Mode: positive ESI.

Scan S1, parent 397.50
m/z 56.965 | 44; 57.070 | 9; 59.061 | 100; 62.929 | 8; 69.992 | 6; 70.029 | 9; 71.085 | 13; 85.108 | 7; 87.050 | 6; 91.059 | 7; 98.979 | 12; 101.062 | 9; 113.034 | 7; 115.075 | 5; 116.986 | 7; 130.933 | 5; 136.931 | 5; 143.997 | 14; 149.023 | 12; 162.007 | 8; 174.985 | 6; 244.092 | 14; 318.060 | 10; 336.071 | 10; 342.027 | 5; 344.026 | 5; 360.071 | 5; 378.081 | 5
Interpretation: Reads as inorganic or metal-containing ion. A better scan would help confirm this. RT = 398 s

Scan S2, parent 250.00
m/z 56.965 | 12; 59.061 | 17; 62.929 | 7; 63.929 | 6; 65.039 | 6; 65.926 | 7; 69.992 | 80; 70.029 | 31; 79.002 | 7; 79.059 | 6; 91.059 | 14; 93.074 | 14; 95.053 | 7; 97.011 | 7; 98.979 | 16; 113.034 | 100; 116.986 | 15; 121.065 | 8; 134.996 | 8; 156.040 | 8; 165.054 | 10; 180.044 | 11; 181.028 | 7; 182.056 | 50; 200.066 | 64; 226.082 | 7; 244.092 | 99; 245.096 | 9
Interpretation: Reads as inorganic or metal-containing ion. A better scan would help confirm this. RT = 400 s

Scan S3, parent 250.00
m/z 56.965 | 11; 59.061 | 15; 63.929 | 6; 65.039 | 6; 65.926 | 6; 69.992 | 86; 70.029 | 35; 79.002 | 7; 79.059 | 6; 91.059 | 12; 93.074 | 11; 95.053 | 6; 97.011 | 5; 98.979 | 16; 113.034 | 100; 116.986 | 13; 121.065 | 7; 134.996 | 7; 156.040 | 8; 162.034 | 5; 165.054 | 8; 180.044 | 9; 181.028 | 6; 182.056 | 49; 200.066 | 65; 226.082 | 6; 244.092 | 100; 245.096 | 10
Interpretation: Reads as inorganic or metal-containing ion. A better scan would help confirm this. RT = 397 s

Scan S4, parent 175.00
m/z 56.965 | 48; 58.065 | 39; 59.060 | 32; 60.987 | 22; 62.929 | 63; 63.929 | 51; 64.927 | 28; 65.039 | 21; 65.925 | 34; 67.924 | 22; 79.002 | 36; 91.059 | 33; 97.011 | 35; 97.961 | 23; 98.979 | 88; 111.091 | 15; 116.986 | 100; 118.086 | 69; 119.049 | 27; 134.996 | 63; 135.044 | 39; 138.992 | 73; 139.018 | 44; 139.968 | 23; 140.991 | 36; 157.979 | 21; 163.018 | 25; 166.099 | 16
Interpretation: Reads as inorganic or metal-containing ion. A better scan would help confirm this. RT = 397 s

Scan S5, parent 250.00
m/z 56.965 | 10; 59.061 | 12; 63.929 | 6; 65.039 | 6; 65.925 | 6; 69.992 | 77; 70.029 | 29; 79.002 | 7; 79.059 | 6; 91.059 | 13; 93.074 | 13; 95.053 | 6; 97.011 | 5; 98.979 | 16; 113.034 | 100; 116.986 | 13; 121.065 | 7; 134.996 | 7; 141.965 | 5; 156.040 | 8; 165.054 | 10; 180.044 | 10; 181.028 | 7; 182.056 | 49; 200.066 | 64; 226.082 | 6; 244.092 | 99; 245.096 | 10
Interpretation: Reads as inorganic or metal-containing ion. A better scan would help confirm this. RT = 399 s

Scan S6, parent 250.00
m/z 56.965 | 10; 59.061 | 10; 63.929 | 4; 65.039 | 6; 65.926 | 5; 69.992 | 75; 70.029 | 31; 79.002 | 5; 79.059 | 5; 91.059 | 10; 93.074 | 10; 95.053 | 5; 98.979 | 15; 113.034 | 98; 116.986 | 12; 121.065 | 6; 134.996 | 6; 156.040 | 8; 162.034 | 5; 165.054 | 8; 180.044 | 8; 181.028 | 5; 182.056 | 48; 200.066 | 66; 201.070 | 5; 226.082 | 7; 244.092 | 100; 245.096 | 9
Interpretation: Reads as inorganic or metal-containing ion. A better scan would help confirm this. RT = 397 s

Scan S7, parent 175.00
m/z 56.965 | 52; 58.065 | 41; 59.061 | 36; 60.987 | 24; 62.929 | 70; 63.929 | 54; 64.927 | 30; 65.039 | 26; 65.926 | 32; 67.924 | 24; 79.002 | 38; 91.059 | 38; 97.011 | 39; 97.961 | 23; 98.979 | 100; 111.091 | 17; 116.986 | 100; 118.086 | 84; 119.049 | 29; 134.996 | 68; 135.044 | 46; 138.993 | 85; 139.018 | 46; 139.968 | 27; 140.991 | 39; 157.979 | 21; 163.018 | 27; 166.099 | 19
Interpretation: Reads as inorganic or metal-containing ion. A better scan would help confirm this. RT = 398 s

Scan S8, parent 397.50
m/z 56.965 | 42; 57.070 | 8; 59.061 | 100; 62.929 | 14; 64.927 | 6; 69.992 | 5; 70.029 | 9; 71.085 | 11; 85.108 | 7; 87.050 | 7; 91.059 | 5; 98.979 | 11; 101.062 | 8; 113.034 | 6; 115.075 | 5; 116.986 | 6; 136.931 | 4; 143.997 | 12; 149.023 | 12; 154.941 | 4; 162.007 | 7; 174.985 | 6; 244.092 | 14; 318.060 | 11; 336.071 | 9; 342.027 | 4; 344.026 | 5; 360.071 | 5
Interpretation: Reads as inorganic or metal-containing ion. A better scan would help confirm this. RT = 398 s

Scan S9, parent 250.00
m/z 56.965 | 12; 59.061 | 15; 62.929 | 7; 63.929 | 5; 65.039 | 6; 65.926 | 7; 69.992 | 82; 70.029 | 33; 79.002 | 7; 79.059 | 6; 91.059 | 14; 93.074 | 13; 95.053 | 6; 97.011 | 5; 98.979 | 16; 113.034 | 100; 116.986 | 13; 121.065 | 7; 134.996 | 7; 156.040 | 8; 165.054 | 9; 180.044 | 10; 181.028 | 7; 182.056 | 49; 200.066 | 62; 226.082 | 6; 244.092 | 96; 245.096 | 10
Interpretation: Reads as inorganic or metal-containing ion. A better scan would help confirm this. RT = 399 s

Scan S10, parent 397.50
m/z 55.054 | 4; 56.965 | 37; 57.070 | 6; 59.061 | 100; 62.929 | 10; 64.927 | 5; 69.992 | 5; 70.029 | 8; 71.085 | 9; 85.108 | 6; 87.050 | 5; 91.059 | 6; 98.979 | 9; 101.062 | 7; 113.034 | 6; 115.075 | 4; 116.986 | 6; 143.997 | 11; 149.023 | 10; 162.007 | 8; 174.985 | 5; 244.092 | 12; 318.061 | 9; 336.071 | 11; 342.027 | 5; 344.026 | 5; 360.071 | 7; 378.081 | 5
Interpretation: Reads as inorganic or metal-containing ion. A better scan would help confirm this. RT = 396 s

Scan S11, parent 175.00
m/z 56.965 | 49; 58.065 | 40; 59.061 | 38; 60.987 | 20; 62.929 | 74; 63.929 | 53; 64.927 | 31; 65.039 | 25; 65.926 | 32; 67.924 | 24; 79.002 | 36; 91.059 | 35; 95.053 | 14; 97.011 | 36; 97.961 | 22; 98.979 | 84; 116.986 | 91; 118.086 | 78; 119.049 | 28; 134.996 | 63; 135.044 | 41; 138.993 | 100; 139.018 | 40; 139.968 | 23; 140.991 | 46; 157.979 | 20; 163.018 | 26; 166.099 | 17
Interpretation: Reads as inorganic or metal-containing ion. A better scan would help confirm this. RT = 399 s

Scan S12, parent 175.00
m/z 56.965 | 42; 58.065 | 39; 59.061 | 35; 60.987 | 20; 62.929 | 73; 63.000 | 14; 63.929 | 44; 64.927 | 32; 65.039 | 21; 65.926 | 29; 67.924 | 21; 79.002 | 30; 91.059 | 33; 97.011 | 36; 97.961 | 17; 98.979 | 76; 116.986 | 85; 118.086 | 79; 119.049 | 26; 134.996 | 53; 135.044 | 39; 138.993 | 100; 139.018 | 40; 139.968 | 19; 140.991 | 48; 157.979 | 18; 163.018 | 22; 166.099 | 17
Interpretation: Reads as inorganic or metal-containing ion. A better scan would help confirm this. RT = 400 s

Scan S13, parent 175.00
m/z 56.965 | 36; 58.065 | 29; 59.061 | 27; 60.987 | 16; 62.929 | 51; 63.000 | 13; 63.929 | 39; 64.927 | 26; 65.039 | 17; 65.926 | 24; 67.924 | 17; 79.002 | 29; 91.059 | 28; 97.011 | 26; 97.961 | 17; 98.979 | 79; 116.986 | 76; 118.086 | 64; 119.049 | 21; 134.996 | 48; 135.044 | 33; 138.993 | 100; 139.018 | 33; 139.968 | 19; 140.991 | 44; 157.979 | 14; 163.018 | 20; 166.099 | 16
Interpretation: Reads as inorganic or metal-containing ion. A better scan would help confirm this. RT = 397 s

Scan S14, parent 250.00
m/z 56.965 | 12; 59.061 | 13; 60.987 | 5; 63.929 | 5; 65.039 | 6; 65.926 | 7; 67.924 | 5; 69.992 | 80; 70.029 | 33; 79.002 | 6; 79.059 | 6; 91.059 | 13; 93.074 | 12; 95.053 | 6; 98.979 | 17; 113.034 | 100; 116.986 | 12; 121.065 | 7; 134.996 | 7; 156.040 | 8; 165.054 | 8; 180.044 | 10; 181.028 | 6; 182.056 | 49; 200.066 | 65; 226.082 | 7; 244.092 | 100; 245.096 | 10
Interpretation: Reads as inorganic or metal-containing ion. A better scan would help confirm this. RT = 398 s

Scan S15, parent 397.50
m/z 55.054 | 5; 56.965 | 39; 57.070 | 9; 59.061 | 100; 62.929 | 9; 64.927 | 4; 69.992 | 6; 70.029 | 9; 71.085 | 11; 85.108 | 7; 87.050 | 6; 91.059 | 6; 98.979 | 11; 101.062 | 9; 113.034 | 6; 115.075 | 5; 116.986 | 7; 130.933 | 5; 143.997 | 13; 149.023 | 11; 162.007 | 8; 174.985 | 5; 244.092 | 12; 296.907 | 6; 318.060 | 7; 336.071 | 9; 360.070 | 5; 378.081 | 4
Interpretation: Reads as inorganic or metal-containing ion. A better scan would help confirm this. RT = 399 s

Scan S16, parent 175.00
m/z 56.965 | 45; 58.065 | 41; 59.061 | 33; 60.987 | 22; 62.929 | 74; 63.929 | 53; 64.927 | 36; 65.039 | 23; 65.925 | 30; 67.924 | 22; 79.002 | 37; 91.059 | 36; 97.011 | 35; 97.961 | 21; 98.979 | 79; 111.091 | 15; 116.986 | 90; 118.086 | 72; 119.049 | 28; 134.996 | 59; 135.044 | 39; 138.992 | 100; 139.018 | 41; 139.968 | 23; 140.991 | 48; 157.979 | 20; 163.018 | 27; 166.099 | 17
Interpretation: Reads as inorganic or metal-containing ion. A better scan would help confirm this. RT = 399 s

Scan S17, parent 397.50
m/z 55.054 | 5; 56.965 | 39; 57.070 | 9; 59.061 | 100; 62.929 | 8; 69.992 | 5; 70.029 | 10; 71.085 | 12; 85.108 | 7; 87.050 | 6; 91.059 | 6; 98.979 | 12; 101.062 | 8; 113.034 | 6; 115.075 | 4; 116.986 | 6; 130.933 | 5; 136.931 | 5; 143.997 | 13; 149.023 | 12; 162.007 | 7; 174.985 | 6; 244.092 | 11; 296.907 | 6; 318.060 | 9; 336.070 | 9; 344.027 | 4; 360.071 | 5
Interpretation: Reads as inorganic or metal-containing ion. A better scan would help confirm this. RT = 399 s

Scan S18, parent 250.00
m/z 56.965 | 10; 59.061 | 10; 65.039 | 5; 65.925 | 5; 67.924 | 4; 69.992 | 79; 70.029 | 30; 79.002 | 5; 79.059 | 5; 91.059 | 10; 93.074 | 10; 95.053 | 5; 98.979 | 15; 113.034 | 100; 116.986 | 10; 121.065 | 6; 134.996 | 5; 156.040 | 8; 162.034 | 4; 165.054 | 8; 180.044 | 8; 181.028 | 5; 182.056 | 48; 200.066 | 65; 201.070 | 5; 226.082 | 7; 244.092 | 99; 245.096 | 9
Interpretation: Reads as inorganic or metal-containing ion. A better scan would help confirm this. RT = 396 s

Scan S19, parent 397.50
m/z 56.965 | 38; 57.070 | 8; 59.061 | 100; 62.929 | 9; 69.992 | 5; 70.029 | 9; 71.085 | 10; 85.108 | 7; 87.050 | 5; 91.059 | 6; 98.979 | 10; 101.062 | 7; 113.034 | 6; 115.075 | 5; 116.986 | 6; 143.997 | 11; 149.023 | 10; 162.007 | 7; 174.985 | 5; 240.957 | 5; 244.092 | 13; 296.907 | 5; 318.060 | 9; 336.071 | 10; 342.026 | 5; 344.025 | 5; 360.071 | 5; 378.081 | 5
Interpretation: Reads as inorganic or metal-containing ion. A better scan would help confirm this. RT = 397 s

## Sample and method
MS platform: Q Exactive HF-X
Study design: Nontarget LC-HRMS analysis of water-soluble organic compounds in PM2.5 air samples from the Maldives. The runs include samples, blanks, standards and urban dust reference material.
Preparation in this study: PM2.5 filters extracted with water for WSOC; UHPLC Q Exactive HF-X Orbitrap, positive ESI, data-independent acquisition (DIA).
Extract: water (water-soluble organic compounds)
Run type: standard
Material: retention time index standard mix
Dataset: MCOH LC-Orbitrap HRMS ESI+ WSOC Dataset
Keywords: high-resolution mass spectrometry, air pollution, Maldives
